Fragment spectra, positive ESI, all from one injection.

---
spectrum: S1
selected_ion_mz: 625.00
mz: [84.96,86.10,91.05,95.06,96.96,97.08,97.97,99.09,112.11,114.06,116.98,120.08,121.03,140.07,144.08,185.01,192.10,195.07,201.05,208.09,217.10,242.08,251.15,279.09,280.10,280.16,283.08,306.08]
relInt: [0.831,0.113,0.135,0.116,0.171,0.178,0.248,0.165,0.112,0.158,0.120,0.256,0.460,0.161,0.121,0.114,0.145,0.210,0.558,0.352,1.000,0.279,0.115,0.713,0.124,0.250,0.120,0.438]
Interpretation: Likely inorganic or metal-containing ion. A better scan would help confirm this. Retention 2.4 min.

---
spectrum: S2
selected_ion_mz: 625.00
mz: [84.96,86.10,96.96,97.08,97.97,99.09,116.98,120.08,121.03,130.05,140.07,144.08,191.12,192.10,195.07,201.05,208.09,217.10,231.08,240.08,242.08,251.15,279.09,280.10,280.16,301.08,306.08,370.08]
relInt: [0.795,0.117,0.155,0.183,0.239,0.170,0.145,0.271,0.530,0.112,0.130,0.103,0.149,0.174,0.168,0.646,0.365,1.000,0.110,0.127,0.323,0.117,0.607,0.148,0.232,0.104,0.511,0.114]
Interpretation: Likely inorganic or metal-containing ion. A better scan would help confirm this. Retention 2.4 min.

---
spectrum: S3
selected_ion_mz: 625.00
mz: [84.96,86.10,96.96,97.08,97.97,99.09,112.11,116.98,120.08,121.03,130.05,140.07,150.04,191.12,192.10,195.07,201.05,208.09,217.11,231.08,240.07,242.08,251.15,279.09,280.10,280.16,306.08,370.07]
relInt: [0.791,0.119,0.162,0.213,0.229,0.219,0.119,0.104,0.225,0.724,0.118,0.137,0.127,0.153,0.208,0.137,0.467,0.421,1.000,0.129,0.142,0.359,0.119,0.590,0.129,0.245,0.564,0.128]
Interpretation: Likely inorganic or metal-containing ion. A better scan would help confirm this. Retention 2.4 min.

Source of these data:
Source given for the study: cover crops
Material: root exudate
Method: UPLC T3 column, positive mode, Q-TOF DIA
Setting: hydroponic
Title: CoverCrop RootExudates LCMS/MS DIA
Tags: cover crops, root exudates
